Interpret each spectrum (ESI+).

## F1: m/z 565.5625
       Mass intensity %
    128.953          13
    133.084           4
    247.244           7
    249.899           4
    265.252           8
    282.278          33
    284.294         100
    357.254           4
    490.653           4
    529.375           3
Candidate ion formulas, none certain: C36H73N2O2+ 0.43. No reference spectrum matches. Elutes at 29.3 min.

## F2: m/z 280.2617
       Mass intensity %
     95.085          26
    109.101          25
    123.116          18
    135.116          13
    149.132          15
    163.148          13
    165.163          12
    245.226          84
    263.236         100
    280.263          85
Likely the lipid FA 18:2 amide (C18H33NO, [M+H]+). Elutes at 29.4 min.
Peaks: 280.263 C18H34NO+ (precursor) | 263.236 C18H31O+ | 245.226 C18H29+ | 165.163 C12H21+ | 163.148 C12H19+ | 149.132 C11H17+ | 135.116 C10H15+ | 123.116 C9H15+ | 109.101 C8H13+ | 95.085 C7H11+

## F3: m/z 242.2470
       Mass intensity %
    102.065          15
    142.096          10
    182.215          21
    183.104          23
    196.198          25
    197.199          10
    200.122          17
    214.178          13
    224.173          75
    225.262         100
No formula scored well. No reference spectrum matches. Elutes at 33.5 min.

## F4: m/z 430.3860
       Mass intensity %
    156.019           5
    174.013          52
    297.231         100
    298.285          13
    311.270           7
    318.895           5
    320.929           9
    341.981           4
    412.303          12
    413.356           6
Composition C25H52NO4+; not identified further. A better scan would help confirm this. Some main peaks are unassigned, so the spectrum may be mixed. Elutes at 33.3 min.

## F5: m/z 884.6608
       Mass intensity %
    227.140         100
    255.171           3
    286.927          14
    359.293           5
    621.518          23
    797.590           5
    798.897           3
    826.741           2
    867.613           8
Composition C46H94NO14+; not identified further. A better scan would help confirm this. Some main peaks are unassigned, so the spectrum may be mixed. Elutes at 34.5 min.

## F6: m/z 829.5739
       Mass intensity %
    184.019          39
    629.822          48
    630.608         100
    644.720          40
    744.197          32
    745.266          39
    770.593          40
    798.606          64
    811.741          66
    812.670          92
Ion formula probably C44H81N2O12+. Another ion of the same compound would help confirm this. Some main peaks are unassigned, so the spectrum may be mixed. Elutes at 33.9 min.

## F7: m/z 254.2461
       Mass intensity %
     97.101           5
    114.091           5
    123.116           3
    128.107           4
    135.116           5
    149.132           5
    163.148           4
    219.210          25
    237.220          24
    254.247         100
Tentatively the lipid FA 16:1 amide (C16H31NO, [M+H]+). Elutes at 29.6 min.
Peaks: 254.247 C16H32NO+ (precursor) | 237.220 C16H29O+ | 219.210 C16H27+ | 135.116 C10H15+ | 128.107 C7H14NO+ | 123.116 C9H15+ | 114.091 C6H12NO+ | 97.101 C7H13+

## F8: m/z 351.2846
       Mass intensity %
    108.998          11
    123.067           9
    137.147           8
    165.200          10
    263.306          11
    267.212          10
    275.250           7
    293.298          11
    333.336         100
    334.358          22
Ion formula probably C20H40NaO3+. Another ion of the same compound would help confirm this. Elutes at 32.3 min.

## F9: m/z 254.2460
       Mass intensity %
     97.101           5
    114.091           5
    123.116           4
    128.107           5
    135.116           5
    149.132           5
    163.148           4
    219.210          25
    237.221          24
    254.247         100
Tentatively the lipid FA 16:1 amide (C16H31NO, [M+H]+). Elutes at 30.6 min.
Peaks: 254.247 C16H32NO+ (precursor) | 237.221 C16H29O+ | 219.210 C16H27+ | 135.116 C10H15+ | 128.107 C7H14NO+ | 123.116 C9H15+ | 114.091 C6H12NO+ | 97.101 C7H13+

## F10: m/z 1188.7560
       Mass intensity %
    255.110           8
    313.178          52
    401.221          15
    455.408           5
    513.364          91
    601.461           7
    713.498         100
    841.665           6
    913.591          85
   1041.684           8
Ion formula probably C63H106N5O16+. A better scan would help confirm this. Elutes at 34.9 min.
Peaks: 913.591 C43H85N4O16+ | 401.221 C26H29N2O2+ | 313.178 C20H25O3+

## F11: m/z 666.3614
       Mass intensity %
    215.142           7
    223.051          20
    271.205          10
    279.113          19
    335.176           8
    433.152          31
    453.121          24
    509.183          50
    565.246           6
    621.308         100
Neutral losses: C2H7N to 621.308. Candidate ion formulas, none certain: C35H58NO7P2+ 0.09. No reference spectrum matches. Elutes at 37.7 min.

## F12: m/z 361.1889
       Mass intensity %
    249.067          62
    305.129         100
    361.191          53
Ion formula probably C21H30O3P+. Likely class: Benzene and substituted derivatives. Elutes at 37.5 min.
Possible structures for C21H29O3P [M+H]+ (probability): CC(C)(C)c1ccc(OP(C)(=O)Oc2ccc(C(C)(C)C)cc2)cc1, p=0.19 | CC(C)(C)c1ccccc1OP(C)(=O)Oc1ccccc1C(C)(C)C (in silico), p=0.03 | not listed, p=0.78
Peaks: 361.191 C21H30O3P+ (precursor) | 305.129 C17H22O3P+ | 249.067 C13H14O3P+

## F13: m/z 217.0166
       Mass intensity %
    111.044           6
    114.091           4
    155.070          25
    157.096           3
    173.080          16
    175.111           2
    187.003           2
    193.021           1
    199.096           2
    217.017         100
Small ions: 111.044 C6H7O2+. No formula scored well. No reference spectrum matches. Elutes at 35.3 min.

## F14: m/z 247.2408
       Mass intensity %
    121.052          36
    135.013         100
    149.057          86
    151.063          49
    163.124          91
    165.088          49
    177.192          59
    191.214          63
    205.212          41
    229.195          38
Ion formula probably C18H31+. A better scan would help confirm this. Some main peaks are unassigned, so the spectrum may be mixed. Elutes at 36.0 min.

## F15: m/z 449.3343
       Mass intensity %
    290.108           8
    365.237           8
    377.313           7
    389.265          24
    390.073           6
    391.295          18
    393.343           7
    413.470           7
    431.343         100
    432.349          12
Ion formula probably C26H45N2O4+. A better scan would help confirm this. Elutes at 34.8 min.

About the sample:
Organism: Homo sapiens
Mass spectrometer: LTQ Orbitrap Velos
Preparation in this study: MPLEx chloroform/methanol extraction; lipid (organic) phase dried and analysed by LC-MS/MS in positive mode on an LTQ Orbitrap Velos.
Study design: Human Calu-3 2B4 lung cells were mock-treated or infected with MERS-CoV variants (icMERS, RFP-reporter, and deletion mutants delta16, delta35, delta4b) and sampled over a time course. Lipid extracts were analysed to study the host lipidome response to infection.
Time: 12 hours
Treatment: MERS-CoV delta35 mutant infection
Method: lipidomics, positive mode
Material: Calu-3 2B4 cells
Study: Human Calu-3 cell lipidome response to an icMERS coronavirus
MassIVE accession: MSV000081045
